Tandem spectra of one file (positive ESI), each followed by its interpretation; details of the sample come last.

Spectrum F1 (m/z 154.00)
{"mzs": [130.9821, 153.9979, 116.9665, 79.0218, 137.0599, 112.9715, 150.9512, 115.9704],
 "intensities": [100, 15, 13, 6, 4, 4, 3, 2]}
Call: Reads as inorganic or metal-containing ion. tR 42 s.

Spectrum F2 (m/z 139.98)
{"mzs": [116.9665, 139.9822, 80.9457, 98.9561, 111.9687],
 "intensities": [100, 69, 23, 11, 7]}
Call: Reads as inorganic or metal-containing ion. tR 43 s.

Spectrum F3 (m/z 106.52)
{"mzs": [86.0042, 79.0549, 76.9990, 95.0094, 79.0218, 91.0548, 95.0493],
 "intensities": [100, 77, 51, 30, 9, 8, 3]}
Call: Formula: undetermined. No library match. tR 47 s.

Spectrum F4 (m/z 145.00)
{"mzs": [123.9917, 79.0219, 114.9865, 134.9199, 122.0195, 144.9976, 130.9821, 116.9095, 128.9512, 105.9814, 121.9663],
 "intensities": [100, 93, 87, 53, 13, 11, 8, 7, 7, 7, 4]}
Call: Reads as inorganic or metal-containing ion. tR 42 s.

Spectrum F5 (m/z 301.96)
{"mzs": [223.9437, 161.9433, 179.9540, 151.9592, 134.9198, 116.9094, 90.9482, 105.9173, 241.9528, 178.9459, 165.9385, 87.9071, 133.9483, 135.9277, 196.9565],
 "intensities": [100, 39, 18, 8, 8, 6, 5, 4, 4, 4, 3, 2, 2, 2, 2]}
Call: Reads as inorganic or metal-containing ion. tR 40 s.

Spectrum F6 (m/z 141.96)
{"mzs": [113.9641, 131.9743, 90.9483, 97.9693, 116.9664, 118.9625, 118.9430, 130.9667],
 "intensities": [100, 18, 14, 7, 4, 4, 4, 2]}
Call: Reads as inorganic or metal-containing ion. tR 42 s.

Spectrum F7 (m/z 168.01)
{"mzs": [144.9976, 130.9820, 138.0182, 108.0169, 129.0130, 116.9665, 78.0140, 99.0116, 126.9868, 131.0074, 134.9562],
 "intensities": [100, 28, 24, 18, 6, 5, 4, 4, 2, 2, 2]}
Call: Reads as inorganic or metal-containing ion. tR 38 s.

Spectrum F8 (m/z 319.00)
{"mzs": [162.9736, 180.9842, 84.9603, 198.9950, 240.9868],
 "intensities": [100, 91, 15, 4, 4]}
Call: Reads as inorganic or metal-containing ion. tR 40 s.

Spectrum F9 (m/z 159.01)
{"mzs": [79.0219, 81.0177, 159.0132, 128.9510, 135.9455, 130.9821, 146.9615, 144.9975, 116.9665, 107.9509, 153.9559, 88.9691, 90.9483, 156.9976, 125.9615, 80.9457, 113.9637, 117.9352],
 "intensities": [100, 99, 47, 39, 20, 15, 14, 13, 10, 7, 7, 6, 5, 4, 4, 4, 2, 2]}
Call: Reads as inorganic or metal-containing ion. tR 39 s.

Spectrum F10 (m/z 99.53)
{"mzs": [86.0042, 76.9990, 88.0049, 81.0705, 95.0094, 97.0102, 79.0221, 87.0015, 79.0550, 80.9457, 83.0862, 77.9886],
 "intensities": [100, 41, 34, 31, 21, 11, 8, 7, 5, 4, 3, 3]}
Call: Formula: undetermined. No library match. tR 44 s.

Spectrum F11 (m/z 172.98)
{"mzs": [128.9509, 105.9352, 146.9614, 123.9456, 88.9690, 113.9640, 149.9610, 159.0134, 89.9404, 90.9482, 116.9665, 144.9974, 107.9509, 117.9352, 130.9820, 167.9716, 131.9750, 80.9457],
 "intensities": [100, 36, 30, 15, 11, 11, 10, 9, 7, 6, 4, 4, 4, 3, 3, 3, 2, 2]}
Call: Reads as inorganic or metal-containing ion. tR 38 s.

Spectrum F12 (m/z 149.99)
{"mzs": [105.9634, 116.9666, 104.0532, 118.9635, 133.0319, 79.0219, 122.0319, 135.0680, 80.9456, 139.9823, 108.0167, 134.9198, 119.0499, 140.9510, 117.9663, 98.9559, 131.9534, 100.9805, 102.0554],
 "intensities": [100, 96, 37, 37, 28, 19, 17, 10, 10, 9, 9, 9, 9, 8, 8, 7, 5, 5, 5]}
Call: Reads as inorganic or metal-containing ion. A better scan would help confirm this. tR 41 s.

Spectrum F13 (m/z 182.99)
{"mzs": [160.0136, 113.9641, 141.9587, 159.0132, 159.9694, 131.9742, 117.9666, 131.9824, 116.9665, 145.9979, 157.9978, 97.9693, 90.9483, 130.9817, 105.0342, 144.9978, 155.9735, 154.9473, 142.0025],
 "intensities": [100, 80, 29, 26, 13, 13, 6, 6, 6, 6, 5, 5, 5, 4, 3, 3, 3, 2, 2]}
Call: Reads as inorganic or metal-containing ion. tR 38 s.

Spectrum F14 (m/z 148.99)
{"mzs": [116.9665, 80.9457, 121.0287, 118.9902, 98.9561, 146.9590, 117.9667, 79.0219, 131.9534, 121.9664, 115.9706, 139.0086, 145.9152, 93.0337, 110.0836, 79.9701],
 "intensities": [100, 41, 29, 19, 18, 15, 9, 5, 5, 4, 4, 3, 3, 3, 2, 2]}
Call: Reads as inorganic or metal-containing ion. tR 38 s.

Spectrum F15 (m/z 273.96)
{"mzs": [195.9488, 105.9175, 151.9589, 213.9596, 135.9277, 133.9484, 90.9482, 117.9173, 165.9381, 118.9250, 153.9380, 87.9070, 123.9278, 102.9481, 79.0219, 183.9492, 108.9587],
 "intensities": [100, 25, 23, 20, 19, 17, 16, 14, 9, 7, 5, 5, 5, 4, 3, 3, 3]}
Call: Reads as inorganic or metal-containing ion. tR 40 s.

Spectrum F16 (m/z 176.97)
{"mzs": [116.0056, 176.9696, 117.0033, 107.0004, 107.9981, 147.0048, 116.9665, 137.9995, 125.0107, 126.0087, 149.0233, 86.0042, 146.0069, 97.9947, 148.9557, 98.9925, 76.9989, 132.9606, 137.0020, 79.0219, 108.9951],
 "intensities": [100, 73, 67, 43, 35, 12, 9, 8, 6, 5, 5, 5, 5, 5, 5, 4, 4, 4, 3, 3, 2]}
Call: Reads as inorganic or metal-containing ion. A better scan would help confirm this. tR 41 s.

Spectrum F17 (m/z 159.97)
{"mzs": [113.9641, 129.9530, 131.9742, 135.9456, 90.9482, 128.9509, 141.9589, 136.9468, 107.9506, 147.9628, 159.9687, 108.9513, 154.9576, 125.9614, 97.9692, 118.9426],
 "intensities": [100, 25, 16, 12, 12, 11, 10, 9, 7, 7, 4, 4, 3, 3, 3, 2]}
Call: Reads as inorganic or metal-containing ion. tR 45 s.

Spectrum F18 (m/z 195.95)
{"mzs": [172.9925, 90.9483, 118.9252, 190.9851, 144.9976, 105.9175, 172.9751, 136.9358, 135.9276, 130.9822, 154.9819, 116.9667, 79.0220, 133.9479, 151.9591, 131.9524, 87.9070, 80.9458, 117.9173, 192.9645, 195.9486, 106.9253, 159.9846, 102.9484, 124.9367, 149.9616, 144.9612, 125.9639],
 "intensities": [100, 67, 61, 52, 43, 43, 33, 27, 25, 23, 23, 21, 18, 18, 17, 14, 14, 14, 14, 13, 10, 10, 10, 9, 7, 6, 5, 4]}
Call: Reads as inorganic or metal-containing ion. tR 46 s.

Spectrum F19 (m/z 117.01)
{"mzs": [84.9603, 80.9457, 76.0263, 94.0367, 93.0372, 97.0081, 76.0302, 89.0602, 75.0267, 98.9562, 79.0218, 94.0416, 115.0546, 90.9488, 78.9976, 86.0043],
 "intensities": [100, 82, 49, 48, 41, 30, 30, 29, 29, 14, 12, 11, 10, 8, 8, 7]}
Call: Reads as inorganic or metal-containing ion. A better scan would help confirm this. tR 46 s.

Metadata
Instrument: Q Exactive
Preparation in this study: 137 standards mixed equimolar at 10 uM, serial 1:10 dilutions to 100 pM; analysed on a Q Exactive, injected in triplicate on different days.
Sample metadata: method: Q Exactive; run type: standard; material: mixture of 137 standard compounds; dose: 10 nM
Title: 137 Standarts QE No Background
MassIVE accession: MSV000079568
